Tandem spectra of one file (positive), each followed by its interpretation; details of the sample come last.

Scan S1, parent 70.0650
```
43.0542 | 1 [C3H7+ (loss of HCN)]
68.0493 | 1
70.0651 | 100 [C4H8N+ precursor]
```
Ion formula C4H8N+; adduct and structure open. Confidence 0.99. Retention time: 18.9 min. CE 50.

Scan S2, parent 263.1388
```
58.3834 | 6
70.0651 | 100 [C4H8N+]
76.2584 | 5
173.4389 | 5
228.4250 | 25
```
C14H19N2O3+; most likely C14H18N2O3 as [M+H]+. No structure assigned. This scan alone may not settle the call. Confidence 0.91. Retention time: 18.9 min. CE 50.
Ranked candidates for C14H18N2O3 [M+H]+: Prolylyphenylalanine, O=C(O)C(Cc1ccccc1)NC(=O)C1CCCN1 29% | something else 71%

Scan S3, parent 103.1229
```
83.2878 | 33
86.0969 | 100 [C5H12N+ (loss of NH3)]
```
C5H15N2+; most likely C5H14N2 as [M+H]+. No structure assigned. Likely class: Organonitrogen compounds. This scan alone may not settle the call. Confidence 0.85. Retention time: 18.9 min. CE 50.
Ranked candidates for C5H14N2 [M+H]+: Cadaverine, NCCCCCN 30% | Dimethylaminopropylamine, CN(C)CCCN 6% | N-Isopropylethylenediamine, CC(C)NCCN 3% | something else 61%

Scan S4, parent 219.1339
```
56.2178 | 32
60.0444 | 92 [C2H6NO+]
74.0600 | 100 [C3H8NO+]
78.6825 | 36
86.0965 | 92 [C5H12N+]
93.7757 | 33
```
Likely Serylleucine, CC(C)CC(NC(=O)C(N)CO)C(=O)O or a close isomer (C9H18N2O4, [M+H]+). Likely class: Carboxylic acids and derivatives. Confidence 0.71. Retention time: 19.0 min. CE 50.
Ranked candidates for C9H18N2O4 [M+H]+: Serylleucine, CC(C)CC(NC(=O)C(N)CO)C(=O)O 48% | isoleucylserine, CCC(C)C(N)C(=O)NC(CO)C(=O)O 3% | something else 49%

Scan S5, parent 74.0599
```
40.7143 | 6
46.0652 | 12 [C2H8N+ (loss of CO)]
54.2153 | 7
56.0494 | 78 [C3H6N+ (loss of H2O)]
57.0335 | 39 [C3H5O+ (loss of NH3)]
74.0600 | 100 [C3H8NO+ precursor]
```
C3H8NO+; most likely C3H7NO as [M+H]+. No structure assigned. Confidence 0.89. Retention time: 19.0 min. CE 50.
Ranked candidates for C3H7NO [M+H]+: Aminoacetone, CC(=O)CN 39% | Propanamide, CCC(N)=O 9% | 2-aminoprop-2-en-1-ol, C=C(N)CO 3% | something else 49%

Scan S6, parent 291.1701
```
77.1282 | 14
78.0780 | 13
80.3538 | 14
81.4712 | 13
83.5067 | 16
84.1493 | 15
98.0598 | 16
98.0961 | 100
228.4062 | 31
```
C16H23N2O3+; most likely C16H22N2O3 as [M+H]+. No structure assigned. Retention time: 19.0 min. CE 50.

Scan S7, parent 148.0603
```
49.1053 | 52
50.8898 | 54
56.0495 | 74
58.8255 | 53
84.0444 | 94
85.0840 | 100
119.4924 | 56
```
Ion formula C5H10NO4+; adduct and structure open. Some main peaks are unassigned, so the spectrum may be mixed. The spectrum may be mixed. Retention time: 18.9 min. CE 50.

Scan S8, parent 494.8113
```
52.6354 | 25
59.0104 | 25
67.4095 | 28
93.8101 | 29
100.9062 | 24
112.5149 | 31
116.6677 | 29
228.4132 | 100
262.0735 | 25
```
Reads as inorganic or metal-containing ion. This scan alone may not settle the call. Confidence 0.78. Retention time: 18.9 min. CE 50.

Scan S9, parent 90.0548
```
44.0494 | 100 [C2H6N+ (loss of CH2O2)]
49.1049 | 3
57.2722 | 3
66.8758 | 3
87.5524 | 3
90.0551 | 6 [C3H8NO2+ precursor]
```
Ion formula C3H8NO2+; adduct and structure open. This scan alone may not settle the call. Confidence 0.98. Retention time: 18.9 min. CE 50.
Ranked candidates for C3H7NO2 [M+H]+: Alanine, CC(N)C(=O)O 23% | Sarcosine, CNCC(=O)O 3% | beta-Alanine, NCCC(=O)O 3% | something else 71%

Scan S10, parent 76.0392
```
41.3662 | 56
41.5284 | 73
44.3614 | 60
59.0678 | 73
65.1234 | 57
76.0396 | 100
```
Tentative composition C2H6NO2+. This scan alone may not settle the call. Some main peaks are unassigned, so the spectrum may be mixed. Retention time: 19.0 min. CE 50.

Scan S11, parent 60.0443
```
42.0337 | 6 [C2H4N+ (loss of H2O)]
43.0178 | 47 [C2H3O+ (loss of NH3)]
60.0443 | 100 [C2H6NO+ precursor]
```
Ion formula C2H6NO+; adduct and structure open. Possibly formed in the source. Confidence 1.00. Retention time: 19.0 min. CE 50.

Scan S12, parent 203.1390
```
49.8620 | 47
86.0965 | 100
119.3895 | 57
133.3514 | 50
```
Ion formula C9H19N2O3+; adduct and structure open. This scan alone may not settle the call. Some main peaks are unassigned, so the spectrum may be mixed. Retention time: 18.9 min. CE 50.

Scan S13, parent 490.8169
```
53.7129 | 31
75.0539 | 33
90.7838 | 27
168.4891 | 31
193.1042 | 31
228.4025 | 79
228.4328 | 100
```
Reads as inorganic or metal-containing ion. This scan alone may not settle the call. Confidence 0.78. Retention time: 19.0 min. CE 50.

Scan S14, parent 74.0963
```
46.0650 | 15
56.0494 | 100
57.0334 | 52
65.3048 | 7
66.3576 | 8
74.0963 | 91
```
C4H12N+; most likely C4H11N as [M+H]+. No structure assigned. The spectrum may be mixed. Retention time: 18.9 min. CE 50.

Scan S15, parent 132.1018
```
41.0386 | 7 [C3H5+ (loss of C3H9NO2)]
43.0543 | 4
44.0494 | 16 [C2H6N+ (loss of C4H8O2)]
46.0288 | 3
56.0494 | 13 [C3H6N+ (loss of C3H8O2)]
57.0334 | 30 [C3H5O+ (loss of C3H9NO)]
58.0286 | 12 [C2H4NO+ (loss of C4H10O)]
68.0496 | 7 [C4H6N+ (loss of C2H8O2)]
69.0334 | 4 [C4H5O+ (loss of C2H9NO)]
69.0699 | 7 [C5H9+ (loss of CH5NO2)]
84.0444 | 5 [C4H6NO+ (loss of C2H8O)]
86.0601 | 6 [C4H8NO+ (loss of C2H6O)]
86.0964 | 100 [C5H12N+ (loss of CH2O2)]
132.1022 | 3 [C6H14NO2+ precursor]
```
Likely Leucine, CC(C)CC(N)C(=O)O or a close isomer (C6H13NO2, [M+H]+). Confidence 0.84. Retention time: 19.0 min. CE 50.
Ranked candidates for C6H13NO2 [M+H]+: Leucine, CC(C)CC(N)C(=O)O 84% | something else 16%

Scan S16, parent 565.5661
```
92.9581 | 21
198.0709 | 21
282.2792 | 95 [C18H36NO+]
310.3100 | 100 [C20H40NO+]
489.7070 | 20
530.5640 | 22
```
Tentative composition C36H73N2O2+. Confidence 0.60. Retention time: 19.0 min. CE 50.
Ranked candidates for C36H72N2O2 [M+H]+: N-[2-(hexadecanoylamino)ethyl]octadecanamide, CCCCCCCCCCCCCCCCCC(=O)NCCNC(=O)CCCCCCCCCCCCCCC 20% | something else 80%

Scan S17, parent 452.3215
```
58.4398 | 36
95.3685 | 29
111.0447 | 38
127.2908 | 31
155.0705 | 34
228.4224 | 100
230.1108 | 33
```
C22H46NO8+; most likely C22H42O8 as [M+NH4]+. No structure assigned. Some main peaks are unassigned, so the spectrum may be mixed. Retention time: 18.9 min. CE 50.

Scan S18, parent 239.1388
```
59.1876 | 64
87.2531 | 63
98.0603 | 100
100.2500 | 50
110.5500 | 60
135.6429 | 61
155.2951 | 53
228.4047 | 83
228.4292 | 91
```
Ion formula C12H19N2O3+; adduct and structure open. This scan alone may not settle the call. Some main peaks are unassigned, so the spectrum may be mixed. Retention time: 18.9 min. CE 50.

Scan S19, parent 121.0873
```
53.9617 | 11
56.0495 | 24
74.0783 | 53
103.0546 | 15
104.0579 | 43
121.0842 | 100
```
By mass alone: 56.0495 C3H6N+. Formula: undetermined. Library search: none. The spectrum may be mixed. Retention time: 19.0 min. CE 50.

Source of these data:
Acquired on: Thermo Orbitrap Exploris 240
Run type: pooled QC
Sample metadata: material: Bacterial cells
Project: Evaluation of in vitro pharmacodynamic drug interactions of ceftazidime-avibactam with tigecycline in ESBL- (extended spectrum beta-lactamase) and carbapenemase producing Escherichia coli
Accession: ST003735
